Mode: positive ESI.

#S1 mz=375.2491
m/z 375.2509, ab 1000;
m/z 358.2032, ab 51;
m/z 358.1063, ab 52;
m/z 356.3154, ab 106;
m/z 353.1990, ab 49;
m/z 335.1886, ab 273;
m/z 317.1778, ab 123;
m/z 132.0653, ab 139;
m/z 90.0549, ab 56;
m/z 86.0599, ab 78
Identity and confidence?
Ion formula probably C21H36NaO4+. Another ion of the same compound would help confirm this. Retention 386 s.

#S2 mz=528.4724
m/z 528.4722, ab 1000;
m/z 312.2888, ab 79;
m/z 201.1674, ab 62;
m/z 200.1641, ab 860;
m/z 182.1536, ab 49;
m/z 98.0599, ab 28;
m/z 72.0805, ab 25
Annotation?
Ion formula probably C30H62N3O4+. Retention 400 s.
Assigned peaks: 182.1536 C11H20NO+; 200.1641 C11H22NO2+; 312.2888 C19H38NO2+; 528.4722 precursor

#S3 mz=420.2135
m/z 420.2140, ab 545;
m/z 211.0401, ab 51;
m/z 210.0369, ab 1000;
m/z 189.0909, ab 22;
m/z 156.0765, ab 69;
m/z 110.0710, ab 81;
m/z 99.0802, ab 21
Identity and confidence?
Ion formula C24H31NNaO4+; adduct and structure open. Another ion of the same compound would help confirm this. Some main peaks are unassigned, so the spectrum may be mixed. Retention 385 s.

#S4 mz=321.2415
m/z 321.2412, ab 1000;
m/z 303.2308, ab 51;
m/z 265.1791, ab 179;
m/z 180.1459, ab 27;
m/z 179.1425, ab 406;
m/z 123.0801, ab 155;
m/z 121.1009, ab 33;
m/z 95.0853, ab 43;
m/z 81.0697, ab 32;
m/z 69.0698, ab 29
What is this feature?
Tentatively the lipid FA 20:4;O (C20H32O3, [M+H]+). Retention 395 s.
Assigned peaks: 69.0698 C5H9+; 81.0697 C6H9+; 95.0853 C7H11+; 123.0801 C8H11O+; 179.1425 C12H19O+; 265.1791 C16H25O3+; 303.2308 C20H31O2+; 321.2412 precursor

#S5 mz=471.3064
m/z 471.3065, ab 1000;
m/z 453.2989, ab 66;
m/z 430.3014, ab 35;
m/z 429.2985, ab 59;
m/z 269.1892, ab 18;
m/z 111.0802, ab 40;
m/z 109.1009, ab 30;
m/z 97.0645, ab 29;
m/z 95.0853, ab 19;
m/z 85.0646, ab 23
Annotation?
Ion formula probably C27H44NaO5+. Another ion of the same compound would help confirm this. Retention 393 s.
Assigned peaks: 85.0646 C5H9O+; 95.0853 C7H11+; 97.0645 C6H9O+; 109.1009 C8H13+; 111.0802 C7H11O+; 269.1892 C19H25O+; 429.2985 C27H41O4+; 471.3065 precursor

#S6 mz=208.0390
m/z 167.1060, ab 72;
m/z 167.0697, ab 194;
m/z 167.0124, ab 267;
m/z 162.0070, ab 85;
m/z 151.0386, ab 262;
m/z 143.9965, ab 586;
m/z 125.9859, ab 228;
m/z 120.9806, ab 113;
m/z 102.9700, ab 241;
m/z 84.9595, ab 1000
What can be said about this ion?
Reads as calcium adduct ion (CaC7H10N3O2+). This scan alone may not settle the call. Retention 397 s.

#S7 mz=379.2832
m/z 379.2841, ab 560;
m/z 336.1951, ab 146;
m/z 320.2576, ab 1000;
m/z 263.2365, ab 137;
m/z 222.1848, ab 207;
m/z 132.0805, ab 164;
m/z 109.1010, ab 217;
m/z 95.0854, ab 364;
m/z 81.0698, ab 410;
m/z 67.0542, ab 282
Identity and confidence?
Ion formula C23H39O4+; adduct and structure open. Retention 388 s.
Assigned peaks: 67.0542 C5H7+; 81.0698 C6H9+; 95.0854 C7H11+; 109.1010 C8H13+; 263.2365 C18H31O+; 379.2841 precursor

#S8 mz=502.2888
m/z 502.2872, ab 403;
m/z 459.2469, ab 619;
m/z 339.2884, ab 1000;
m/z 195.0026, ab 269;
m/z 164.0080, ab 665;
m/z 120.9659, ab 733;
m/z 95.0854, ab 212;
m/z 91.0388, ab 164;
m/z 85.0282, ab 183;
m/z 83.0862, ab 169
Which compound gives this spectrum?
C23H46NNaO7P+; most likely C23H46NO7P as [M+Na]+. No structure assigned. Class: Glycerophospholipids. Retention 389 s.
Assigned peaks: 83.0862 C6H11+; 85.0282 C4H5O2+; 91.0388 C3H7O3+; 95.0854 C7H11+; 164.0080 C2H8NNaO4P+; 195.0026 C3H9NaO6P+; 339.2884 C21H39O3+; 459.2469 C21H41NaO7P+; 502.2872 precursor

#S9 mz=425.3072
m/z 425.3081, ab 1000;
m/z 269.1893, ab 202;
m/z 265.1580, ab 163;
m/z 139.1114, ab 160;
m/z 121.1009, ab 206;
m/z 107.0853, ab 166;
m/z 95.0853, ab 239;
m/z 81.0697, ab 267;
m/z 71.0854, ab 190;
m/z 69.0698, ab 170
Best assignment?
Low-mass fragments fit 139.1114 C9H15O+, 107.0853 C8H11+, 95.0853 C7H11+, 81.0697 C6H9+, 71.0854 C5H11+, 69.0698 C5H9+. Ranked ion formulas (unconfirmed): C25H45O3S+ 0.36. Retention 383 s.

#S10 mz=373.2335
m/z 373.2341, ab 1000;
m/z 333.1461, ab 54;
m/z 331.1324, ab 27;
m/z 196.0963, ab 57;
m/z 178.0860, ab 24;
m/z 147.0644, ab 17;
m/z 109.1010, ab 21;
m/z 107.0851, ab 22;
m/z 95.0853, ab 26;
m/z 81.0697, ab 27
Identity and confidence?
Ion formula C21H34NaO4+; adduct and structure open. Another ion of the same compound would help confirm this. Retention 396 s.
Assigned peaks: 81.0697 C6H9+; 95.0853 C7H11+; 107.0851 C8H11+; 109.1010 C8H13+; 147.0644 C6H11O4+; 373.2341 precursor

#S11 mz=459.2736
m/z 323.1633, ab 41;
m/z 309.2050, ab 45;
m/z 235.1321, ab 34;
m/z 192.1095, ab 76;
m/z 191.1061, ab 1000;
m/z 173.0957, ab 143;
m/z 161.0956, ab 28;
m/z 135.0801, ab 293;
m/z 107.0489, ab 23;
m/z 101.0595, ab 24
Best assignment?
Likely CCCCOCCOCC(O)COc1ccc(C(C)(C)c2ccc(OCC3CO3)cc2)cc1 (C27H38O6, [M+H]+). Class: Benzene and substituted derivatives. Retention 403 s.
Assigned peaks: 135.0801 C9H11O+; 173.0957 C12H13O+; 191.1061 C12H15O2+; 309.2050 C18H29O4+
Candidates for C27H38O6 [M+H]+, with the chance of each: CCCCOCCOCC(O)COc1ccc(C(C)(C)c2ccc(OCC3CO3)cc2)cc1 (0.71); none of these (0.29)

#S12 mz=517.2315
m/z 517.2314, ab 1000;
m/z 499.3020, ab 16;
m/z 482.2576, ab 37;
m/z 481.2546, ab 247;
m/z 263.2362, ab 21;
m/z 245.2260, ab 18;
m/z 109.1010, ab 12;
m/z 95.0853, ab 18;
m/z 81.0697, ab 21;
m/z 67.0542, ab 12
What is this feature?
C27H39ClNaO6+; most likely C27H39ClO6 as [M+Na]+. No structure assigned. Retention 399 s.
Assigned peaks: 67.0542 C5H7+; 81.0697 C6H9+; 95.0853 C7H11+; 109.1010 C8H13+; 245.2260 C18H29+; 263.2362 C18H31O+; 481.2546 C27H38NaO6+; 517.2314 precursor

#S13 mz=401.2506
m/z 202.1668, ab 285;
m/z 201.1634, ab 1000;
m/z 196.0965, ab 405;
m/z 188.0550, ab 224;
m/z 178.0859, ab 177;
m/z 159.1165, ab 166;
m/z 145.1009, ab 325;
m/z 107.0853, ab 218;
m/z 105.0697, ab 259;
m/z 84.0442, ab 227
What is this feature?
Ion formula C24H34NO4+; adduct and structure open. The selected precursor is its M+1 isotope peak. Retention 385 s.

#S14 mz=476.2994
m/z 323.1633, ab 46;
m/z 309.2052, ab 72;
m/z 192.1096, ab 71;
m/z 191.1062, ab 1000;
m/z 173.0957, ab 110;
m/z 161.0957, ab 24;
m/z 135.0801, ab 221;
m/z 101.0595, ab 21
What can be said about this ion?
Likely CCCCOCCOCC(O)COc1ccc(C(C)(C)c2ccc(OCC3CO3)cc2)cc1 (C27H38O6, [M+NH4]+). Class: Benzene and substituted derivatives. Retention 402 s.
Assigned peaks: 135.0801 C9H11O+; 173.0957 C12H13O+; 191.1062 C12H15O2+; 309.2052 C18H29O4+
Candidates for C27H38O6 [M+NH4]+, with the chance of each: CCCCOCCOCC(O)COc1ccc(C(C)(C)c2ccc(OCC3CO3)cc2)cc1 (0.78); none of these (0.22)

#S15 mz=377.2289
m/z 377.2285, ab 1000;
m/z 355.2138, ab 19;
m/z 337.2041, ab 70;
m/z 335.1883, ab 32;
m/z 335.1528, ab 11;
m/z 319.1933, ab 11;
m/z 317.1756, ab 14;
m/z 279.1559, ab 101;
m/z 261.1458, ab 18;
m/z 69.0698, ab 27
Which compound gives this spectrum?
C20H34NaO5+; most likely C20H34O5 as [M+Na]+. No structure assigned. Retention 397 s.

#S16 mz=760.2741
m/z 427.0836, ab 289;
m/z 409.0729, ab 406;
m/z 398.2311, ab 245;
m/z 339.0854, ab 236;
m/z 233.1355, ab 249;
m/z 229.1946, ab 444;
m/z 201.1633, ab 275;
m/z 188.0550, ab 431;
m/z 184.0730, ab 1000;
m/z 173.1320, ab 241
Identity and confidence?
Low-mass fragments fit 173.1320 C13H17+. Retention 396 s.

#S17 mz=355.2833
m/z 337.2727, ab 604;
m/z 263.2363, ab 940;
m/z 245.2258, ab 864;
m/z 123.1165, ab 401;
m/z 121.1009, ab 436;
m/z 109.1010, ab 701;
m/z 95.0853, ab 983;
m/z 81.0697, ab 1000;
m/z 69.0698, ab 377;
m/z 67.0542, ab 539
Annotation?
C21H39O4+; most likely C21H38O4 as [M+H]+. No structure assigned. Retention 392 s.
Assigned peaks: 67.0542 C5H7+; 69.0698 C5H9+; 81.0697 C6H9+; 95.0853 C7H11+; 109.1010 C8H13+; 123.1165 C9H15+; 245.2258 C18H29+; 263.2363 C18H31O+; 337.2727 C21H37O3+

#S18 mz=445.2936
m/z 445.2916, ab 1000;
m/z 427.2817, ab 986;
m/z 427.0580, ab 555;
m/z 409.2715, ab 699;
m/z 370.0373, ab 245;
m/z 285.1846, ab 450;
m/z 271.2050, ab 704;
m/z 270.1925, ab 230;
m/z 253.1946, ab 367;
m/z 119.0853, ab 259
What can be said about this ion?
C27H41O5+; most likely C27H40O5 as [M+H]+. No structure assigned. Class: Steroids and steroid derivatives. Retention 383 s.
Assigned peaks: 119.0853 C9H11+; 253.1946 C19H25+; 271.2050 C19H27O+; 285.1846 C19H25O2+; 409.2715 C27H37O3+; 445.2916 precursor

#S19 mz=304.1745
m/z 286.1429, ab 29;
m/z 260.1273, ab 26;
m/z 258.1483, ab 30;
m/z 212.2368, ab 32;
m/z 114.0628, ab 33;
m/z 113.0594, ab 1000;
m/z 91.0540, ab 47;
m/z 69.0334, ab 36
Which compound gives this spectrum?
Tentatively C=C(C)C(=O)OCCOCCOCCOC(=O)C(=C)C or a related isomer (C14H22O6, [M+NH4]+). Class: Carboxylic acids and derivatives. Retention 388 s.
Assigned peaks: 91.0540 C7H7+; 113.0594 C6H9O2+
Candidates for C14H22O6 [M+NH4]+, with the chance of each: C=C(C)C(=O)OCCOCCOCCOC(=O)C(=C)C (0.44); none of these (0.56)

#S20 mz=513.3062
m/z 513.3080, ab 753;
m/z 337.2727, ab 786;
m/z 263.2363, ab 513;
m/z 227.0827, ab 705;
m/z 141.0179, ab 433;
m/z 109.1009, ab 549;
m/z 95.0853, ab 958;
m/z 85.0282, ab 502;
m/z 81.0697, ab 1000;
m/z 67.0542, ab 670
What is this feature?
Low-mass fragments fit 141.0179 C6H5O4+, 109.1009 C8H13+, 95.0853 C7H11+, 85.0282 C4H5O2+, 81.0697 C6H9+, 67.0542 C5H7+. Ranked ion formulas (unconfirmed): C28H41N4O5+ 0.34. Retention 392 s.

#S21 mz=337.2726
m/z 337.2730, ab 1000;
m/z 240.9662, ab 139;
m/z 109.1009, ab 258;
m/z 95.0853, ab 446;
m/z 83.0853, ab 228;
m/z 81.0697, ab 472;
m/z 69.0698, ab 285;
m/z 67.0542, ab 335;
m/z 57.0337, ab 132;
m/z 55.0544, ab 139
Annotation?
Tentatively the lipid MG 18:2 (C21H38O4, [M+H-H2O]+). Retention 399 s.
Assigned peaks: 55.0544 C4H7+; 57.0337 C3H5O+; 67.0542 C5H7+; 69.0698 C5H9+; 81.0697 C6H9+; 83.0853 C6H11+; 95.0853 C7H11+; 109.1009 C8H13+; 337.2730 precursor

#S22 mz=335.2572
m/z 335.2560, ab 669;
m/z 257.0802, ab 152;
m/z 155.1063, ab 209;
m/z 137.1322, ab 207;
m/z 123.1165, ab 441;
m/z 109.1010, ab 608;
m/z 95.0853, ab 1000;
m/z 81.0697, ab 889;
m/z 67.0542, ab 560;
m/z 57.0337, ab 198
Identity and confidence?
Tentatively the lipid MG 18:3 (C21H36O4, [M+H-H2O]+). Retention 385 s.
Assigned peaks: 57.0337 C3H5O+; 67.0542 C5H7+; 81.0697 C6H9+; 95.0853 C7H11+; 109.1010 C8H13+; 123.1165 C9H15+; 137.1322 C10H17+; 155.1063 C9H15O2+; 335.2560 precursor

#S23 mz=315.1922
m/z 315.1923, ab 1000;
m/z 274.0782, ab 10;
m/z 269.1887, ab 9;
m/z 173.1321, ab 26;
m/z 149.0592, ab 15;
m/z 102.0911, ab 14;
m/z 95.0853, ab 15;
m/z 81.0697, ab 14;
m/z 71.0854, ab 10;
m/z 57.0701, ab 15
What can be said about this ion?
C18H28NaO3+; most likely C18H28O3 as [M+Na]+. No structure assigned. Retention 399 s.
Assigned peaks: 57.0701 C4H9+; 71.0854 C5H11+; 81.0697 C6H9+; 95.0853 C7H11+; 149.0592 C9H9O2+; 173.1321 C13H17+; 315.1923 precursor

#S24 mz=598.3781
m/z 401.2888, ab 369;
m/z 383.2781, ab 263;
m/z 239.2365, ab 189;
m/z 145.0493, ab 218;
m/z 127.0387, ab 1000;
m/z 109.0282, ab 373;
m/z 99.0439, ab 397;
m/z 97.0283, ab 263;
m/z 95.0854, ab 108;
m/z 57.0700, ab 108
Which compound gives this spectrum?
Tentatively alpha,alpha'-Trehalose 6-palmitate, CCCCCCCCCCCCCCCC(=O)OCC1OC(OC2OC(CO)C(O)C(O)C2O)C(O)C(O)C1O or a related isomer (C28H52O12, [M+NH4]+). Retention 400 s.
Assigned peaks: 57.0700 C4H9+; 95.0854 C7H11+; 97.0283 C5H5O2+; 99.0439 C5H7O2+; 109.0282 C6H5O2+; 127.0387 C6H7O3+; 145.0493 C6H9O4+; 239.2365 C16H31O+; 401.2888 C22H41O6+

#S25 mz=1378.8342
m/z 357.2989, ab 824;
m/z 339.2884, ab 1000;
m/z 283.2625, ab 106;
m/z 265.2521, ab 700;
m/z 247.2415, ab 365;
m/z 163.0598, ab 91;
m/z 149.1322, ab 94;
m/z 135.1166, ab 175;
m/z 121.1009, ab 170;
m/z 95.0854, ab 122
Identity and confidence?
Low-mass fragments fit 163.0598 C6H11O5+, 149.1322 C11H17+, 135.1166 C10H15+, 95.0854 C7H11+. Retention 385 s.

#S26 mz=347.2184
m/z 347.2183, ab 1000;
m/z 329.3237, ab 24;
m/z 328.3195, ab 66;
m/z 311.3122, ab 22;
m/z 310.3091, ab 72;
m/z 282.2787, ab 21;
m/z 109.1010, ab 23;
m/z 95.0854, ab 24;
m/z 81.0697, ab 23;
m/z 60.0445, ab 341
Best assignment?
Ion formula C19H32NaO4+; adduct and structure open. Another ion of the same compound would help confirm this. Retention 396 s.

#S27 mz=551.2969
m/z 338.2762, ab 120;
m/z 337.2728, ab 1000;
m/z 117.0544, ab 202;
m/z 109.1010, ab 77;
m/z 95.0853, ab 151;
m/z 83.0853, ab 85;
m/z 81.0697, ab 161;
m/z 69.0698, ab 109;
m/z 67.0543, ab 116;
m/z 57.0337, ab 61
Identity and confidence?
Ion formula probably C26H48O10P+. Retention 390 s.
Assigned peaks: 57.0337 C3H5O+; 67.0543 C5H7+; 69.0698 C5H9+; 81.0697 C6H9+; 83.0853 C6H11+; 95.0853 C7H11+; 109.1010 C8H13+; 117.0544 C5H9O3+; 337.2728 C21H37O3+

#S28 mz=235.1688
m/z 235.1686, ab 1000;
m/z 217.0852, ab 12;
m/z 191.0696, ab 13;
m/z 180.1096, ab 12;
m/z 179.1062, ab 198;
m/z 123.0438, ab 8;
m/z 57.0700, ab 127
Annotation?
Likely 3,5-Ditert-butyl-4-hydroxybenzaldehyde, CC(C)(C)c1cc(C=O)cc(C(C)(C)C)c1O (C15H22O2, [M+H]+). Retention 388 s.
Assigned peaks: 57.0700 C4H9+; 123.0438 C7H7O2+; 179.1062 C11H15O2+; 235.1686 precursor
Candidates for C15H22O2 [M+H]+, with the chance of each: 3,5-Ditert-butyl-4-hydroxybenzaldehyde, CC(C)(C)c1cc(C=O)cc(C(C)(C)C)c1O (0.88); 3,5-Di-tert-butylsalicylaldehyde, CC(C)(C)c1cc(C=O)c(O)c(C(C)(C)C)c1 (0.06); none of these (0.06)

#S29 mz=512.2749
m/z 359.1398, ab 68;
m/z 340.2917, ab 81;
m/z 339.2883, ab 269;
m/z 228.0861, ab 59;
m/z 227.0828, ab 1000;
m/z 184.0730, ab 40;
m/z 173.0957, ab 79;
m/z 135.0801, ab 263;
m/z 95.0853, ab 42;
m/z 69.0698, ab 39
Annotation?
C27H43ClNO6+; most likely C27H39ClO6 as [M+NH4]+. No structure assigned. Class: Benzene and substituted derivatives. Retention 398 s.
Assigned peaks: 95.0853 C7H11+; 135.0801 C9H11O+; 173.0957 C12H13O+; 184.0730 C6H15ClNO3+; 227.0828 C12H16ClO2+; 339.2883 C21H39O3+
Candidates for C27H39ClO6 [M+NH4]+, with the chance of each: CCCCOCCOCC(O)COc1ccc(C(C)(C)c2ccc(OCC(O)CCl)cc2)cc1 (in silico) (0.19); none of these (0.81)

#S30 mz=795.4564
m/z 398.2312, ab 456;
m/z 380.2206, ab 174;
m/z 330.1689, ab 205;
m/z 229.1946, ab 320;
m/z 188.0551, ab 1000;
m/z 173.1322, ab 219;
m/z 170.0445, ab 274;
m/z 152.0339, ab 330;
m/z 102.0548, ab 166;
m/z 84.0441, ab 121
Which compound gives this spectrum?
Ion formula probably C48H63N2O8+. Retention 387 s.
Assigned peaks: 84.0441 C4H6NO+; 102.0548 C4H8NO2+; 152.0339 C7H6NO3+; 170.0445 C7H8NO4+; 173.1322 C13H17+; 188.0551 C7H10NO5+; 229.1946 C17H25+; 330.1689 C19H24NO4+; 380.2206 C24H30NO3+; 398.2312 C24H32NO4+
Candidates for C24H31NO4 [2M+H]+, with the chance of each: Altercrasin E, CC=CC1C=C2C=CC3CC(C)CCC3C2(C)C(=O)C12C(=O)NC(C(C)O)C2=O (0.12); CC=CC=CC1C=CC2CC(C)C=CC2C1(C)C(O)=C1C(=O)NC(C(C)O)C1=O (in silico) (0.07); none of these (0.81)

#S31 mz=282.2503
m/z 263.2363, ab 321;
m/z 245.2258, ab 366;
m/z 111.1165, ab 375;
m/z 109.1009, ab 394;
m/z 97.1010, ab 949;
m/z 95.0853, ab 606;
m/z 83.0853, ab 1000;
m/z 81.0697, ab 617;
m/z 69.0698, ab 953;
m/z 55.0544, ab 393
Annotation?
Ion formula C18H33O2+; adduct and structure open. The selected precursor is its M+1 isotope peak. Retention 398 s.

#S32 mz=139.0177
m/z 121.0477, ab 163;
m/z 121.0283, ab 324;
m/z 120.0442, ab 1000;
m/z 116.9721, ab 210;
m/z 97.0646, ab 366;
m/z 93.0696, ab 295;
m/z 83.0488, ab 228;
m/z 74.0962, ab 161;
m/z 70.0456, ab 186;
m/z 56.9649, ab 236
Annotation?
Reads as calcium adduct ion (CaC4H7N2O+). This scan alone may not settle the call. Retention 390 s.

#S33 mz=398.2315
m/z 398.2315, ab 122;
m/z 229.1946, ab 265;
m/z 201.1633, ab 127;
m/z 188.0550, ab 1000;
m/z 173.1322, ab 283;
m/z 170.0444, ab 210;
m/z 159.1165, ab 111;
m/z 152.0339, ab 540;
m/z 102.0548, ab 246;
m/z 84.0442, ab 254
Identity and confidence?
C24H32NO4+; most likely C24H31NO4 as [M+H]+. No structure assigned. Class: Pyrrolines. Retention 385 s.
Assigned peaks: 84.0442 C4H6NO+; 102.0548 C4H8NO2+; 152.0339 C7H6NO3+; 159.1165 C12H15+; 170.0444 C7H8NO4+; 173.1322 C13H17+; 201.1633 C15H21+; 229.1946 C17H25+; 398.2315 precursor
Candidates for C24H31NO4 [M+H]+, with the chance of each: Altercrasin E, CC=CC1C=C2C=CC3CC(C)CCC3C2(C)C(=O)C12C(=O)NC(C(C)O)C2=O (0.15); CC=CC=CC1C=CC2CC(C)C=CC2C1(C)C(O)=C1C(=O)NC(C(C)O)C1=O (in silico) (0.10); none of these (0.75)

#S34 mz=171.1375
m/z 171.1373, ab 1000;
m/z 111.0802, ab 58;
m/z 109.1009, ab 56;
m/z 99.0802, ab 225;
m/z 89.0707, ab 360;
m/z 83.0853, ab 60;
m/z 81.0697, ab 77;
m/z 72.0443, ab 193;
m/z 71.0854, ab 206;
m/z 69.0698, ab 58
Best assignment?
C10H19O2+; most likely C10H18O2 as [M+H]+. No structure assigned. Retention 399 s.
Assigned peaks: 69.0698 C5H9+; 71.0854 C5H11+; 81.0697 C6H9+; 83.0853 C6H11+; 99.0802 C6H11O+; 109.1009 C8H13+; 111.0802 C7H11O+; 171.1373 precursor
Candidates for C10H18O2 [M+H]+, with the chance of each: 3-methylnonane-2,4-dione, CCCCCC(=O)C(C)C(C)=O (0.12); none of these (0.88)

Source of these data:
Species: Alternaria
Instrument: Q Exactive
This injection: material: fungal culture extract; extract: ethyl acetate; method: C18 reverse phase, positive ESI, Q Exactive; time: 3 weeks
Title: Chemical and Genetic Fungal Diversity
Repository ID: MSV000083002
